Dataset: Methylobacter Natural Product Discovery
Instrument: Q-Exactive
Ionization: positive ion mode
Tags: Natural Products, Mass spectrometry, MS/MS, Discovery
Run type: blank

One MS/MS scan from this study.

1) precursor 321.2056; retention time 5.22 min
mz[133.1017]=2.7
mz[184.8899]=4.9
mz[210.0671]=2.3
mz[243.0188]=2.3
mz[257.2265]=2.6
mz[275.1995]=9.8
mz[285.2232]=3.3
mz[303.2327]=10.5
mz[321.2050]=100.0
Neutral losses: CH2O2 to 275.1995. Low-mass fragments fit 133.1017 C10H13+. No confident formula. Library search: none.
